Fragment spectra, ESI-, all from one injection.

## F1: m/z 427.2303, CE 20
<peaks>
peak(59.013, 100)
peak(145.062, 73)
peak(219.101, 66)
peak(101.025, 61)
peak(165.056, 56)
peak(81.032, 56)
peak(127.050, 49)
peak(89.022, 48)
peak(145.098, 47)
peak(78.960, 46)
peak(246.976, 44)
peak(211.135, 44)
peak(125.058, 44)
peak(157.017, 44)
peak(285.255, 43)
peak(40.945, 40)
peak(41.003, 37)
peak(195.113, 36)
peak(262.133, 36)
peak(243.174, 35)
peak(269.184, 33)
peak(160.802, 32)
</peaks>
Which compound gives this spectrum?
No annotation. Retention 52 s.

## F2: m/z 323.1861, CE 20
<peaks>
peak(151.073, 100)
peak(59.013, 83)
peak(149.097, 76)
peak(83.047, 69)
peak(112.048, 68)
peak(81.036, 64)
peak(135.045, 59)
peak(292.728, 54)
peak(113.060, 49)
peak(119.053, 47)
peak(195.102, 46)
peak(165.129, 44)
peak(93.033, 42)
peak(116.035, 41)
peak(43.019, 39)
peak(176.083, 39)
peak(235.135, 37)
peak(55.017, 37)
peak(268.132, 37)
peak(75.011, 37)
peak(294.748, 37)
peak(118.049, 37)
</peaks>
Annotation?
Ion formula probably C18H27O5-. Retention 53 s.
Annotated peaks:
43.019 = C2H3O-
55.017 = C3H3O-
59.013 = C2H3O2-
81.036 = C5H5O-
93.033 = C6H5O-
113.060 = C6H9O2-
135.045 = C8H7O2-
149.097 = C10H13O-
165.129 = C11H17O-
195.102 = C11H15O3-
235.135 = C14H19O3-

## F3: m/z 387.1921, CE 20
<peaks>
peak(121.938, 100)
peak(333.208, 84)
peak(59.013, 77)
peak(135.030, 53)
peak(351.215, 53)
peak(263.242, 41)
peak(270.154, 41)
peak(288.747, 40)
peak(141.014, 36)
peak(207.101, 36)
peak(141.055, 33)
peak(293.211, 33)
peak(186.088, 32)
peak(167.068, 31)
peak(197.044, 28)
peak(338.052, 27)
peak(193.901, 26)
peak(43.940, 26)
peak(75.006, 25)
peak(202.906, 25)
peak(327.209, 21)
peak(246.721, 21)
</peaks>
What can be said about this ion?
Precursor loses HCl to 351.215. Retention 53 s.

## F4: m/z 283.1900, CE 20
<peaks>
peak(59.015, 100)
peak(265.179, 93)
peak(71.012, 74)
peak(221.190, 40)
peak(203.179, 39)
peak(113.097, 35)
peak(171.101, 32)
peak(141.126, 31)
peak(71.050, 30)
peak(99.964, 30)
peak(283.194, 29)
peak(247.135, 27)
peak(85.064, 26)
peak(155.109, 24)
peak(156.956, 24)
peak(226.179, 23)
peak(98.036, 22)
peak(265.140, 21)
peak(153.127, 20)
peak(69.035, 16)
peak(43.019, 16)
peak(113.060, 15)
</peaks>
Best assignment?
Ion formula probably C16H27O4-. The spectrum may be mixed. Retention 54 s.
Annotated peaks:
43.019 = C2H3O-
59.015 = C2H3O2-
69.035 = C4H5O-
71.012 = C3H3O2-
71.050 = C4H7O-
113.060 = C6H9O2-
113.097 = C7H13O-
153.127 = C10H17O-
155.109 = C9H15O2-
171.101 = C9H15O3-
203.179 = C15H23-
221.190 = C15H25O-
265.179 = C16H25O3-
283.194 = C16H27O4- (precursor)

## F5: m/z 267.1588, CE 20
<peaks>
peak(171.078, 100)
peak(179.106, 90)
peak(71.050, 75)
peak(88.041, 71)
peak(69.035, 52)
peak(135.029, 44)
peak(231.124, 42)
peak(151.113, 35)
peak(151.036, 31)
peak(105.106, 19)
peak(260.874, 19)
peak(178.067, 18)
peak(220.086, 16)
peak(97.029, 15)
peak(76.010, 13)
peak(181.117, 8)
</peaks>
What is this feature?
No confident match or formula. The spectrum may be mixed. Retention 54 s.

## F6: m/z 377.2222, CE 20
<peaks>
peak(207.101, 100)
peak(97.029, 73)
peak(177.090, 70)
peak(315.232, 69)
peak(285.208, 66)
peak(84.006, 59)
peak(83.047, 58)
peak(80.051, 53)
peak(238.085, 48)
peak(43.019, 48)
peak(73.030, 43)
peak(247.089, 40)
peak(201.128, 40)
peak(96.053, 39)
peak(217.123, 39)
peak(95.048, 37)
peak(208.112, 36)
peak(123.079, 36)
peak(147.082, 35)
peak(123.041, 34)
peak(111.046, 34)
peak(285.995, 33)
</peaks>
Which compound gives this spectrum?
Unassigned. Retention 55 s.

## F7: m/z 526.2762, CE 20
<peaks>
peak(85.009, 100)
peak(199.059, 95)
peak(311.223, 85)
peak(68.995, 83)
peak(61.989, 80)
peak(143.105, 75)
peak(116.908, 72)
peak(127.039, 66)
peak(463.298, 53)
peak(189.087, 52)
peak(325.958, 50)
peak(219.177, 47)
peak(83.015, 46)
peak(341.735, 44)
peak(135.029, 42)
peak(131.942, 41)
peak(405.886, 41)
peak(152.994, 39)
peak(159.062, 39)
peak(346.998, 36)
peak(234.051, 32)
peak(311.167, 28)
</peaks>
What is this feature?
Unassigned. Retention 55 s.

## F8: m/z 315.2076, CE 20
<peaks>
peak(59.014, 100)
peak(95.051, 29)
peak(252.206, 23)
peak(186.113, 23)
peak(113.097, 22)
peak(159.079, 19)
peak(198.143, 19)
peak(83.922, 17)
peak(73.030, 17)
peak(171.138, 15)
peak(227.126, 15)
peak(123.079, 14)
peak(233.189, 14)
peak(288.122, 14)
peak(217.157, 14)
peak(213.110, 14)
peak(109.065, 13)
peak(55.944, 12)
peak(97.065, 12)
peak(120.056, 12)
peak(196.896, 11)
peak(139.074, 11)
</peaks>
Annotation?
No confident match or formula. Retention 56 s.

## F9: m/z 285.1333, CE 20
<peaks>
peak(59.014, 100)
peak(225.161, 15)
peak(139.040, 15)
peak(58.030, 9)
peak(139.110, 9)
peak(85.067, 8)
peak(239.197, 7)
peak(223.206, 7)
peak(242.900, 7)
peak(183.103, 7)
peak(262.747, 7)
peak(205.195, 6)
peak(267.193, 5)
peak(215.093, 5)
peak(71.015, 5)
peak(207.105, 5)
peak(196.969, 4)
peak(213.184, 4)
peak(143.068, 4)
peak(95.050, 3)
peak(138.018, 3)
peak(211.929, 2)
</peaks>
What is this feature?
Ion formula probably C14H21O6-. The spectrum may be mixed. Retention 56 s.
Annotated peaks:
59.014 = C2H3O2-
71.015 = C3H3O2-
85.067 = C5H9O-
139.040 = C7H7O3-
183.103 = C10H15O3-
215.093 = C10H15O5-

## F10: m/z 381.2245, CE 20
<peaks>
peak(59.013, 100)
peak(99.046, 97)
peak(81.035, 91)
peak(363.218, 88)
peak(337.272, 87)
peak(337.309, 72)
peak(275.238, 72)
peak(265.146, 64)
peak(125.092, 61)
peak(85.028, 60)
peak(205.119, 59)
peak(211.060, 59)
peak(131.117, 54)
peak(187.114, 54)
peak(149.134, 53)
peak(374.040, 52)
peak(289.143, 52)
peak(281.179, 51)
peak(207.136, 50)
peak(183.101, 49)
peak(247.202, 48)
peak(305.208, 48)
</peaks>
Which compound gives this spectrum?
Unassigned. The spectrum may be mixed. Retention 56 s.

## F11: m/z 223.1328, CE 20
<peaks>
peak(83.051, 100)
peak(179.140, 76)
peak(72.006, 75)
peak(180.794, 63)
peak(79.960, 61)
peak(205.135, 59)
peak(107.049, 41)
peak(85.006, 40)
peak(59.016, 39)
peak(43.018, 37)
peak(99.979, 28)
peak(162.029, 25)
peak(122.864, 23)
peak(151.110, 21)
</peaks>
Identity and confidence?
Unknown. The spectrum may be mixed. Retention 57 s.

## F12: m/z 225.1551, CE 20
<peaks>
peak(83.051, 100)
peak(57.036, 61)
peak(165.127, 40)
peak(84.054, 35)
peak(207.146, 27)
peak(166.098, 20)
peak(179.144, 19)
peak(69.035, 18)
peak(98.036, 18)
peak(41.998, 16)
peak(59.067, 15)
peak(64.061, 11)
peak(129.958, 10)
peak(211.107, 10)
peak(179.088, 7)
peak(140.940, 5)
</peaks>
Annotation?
Precursor loses H2O to 207.146. Retention 59 s.

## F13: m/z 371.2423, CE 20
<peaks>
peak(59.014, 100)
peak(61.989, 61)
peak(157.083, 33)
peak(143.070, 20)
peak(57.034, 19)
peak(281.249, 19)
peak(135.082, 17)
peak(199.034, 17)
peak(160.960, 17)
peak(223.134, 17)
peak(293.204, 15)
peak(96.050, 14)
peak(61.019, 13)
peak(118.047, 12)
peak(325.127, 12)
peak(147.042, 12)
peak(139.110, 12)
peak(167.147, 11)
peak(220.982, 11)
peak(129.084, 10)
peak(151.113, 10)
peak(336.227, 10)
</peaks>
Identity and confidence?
Not annotated. Retention 60 s.

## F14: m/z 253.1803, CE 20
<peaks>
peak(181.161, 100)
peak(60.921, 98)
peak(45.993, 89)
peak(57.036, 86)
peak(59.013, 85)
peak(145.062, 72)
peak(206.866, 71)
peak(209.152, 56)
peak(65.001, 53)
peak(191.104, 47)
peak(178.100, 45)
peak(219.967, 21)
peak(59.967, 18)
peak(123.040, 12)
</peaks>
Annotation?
No annotation. Retention 61 s.

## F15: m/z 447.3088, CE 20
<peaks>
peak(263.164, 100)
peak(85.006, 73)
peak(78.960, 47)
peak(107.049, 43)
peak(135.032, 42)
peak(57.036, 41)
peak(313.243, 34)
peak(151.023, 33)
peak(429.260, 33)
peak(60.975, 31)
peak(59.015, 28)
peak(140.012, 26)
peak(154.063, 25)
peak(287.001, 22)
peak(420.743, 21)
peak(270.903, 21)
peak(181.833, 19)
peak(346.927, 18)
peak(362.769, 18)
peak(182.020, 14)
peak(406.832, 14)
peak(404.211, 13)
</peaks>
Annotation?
Not annotated. Retention 62 s.

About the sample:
Organism listed for the study: Mesocricetus auratus
Instrument: Agilent 6545 QTOF
Run details: material: Brain; chromatography: Reversed phase; Agilent InfinityLab Poroshell 120 EC-C18 (100 x 3mm,2.7um)
Data set: Advanced Lipidomics Using UHPLC-ESI-QTOF-MS/MS Reveals Novel Lipids in Hibernating Syrian Hamsters
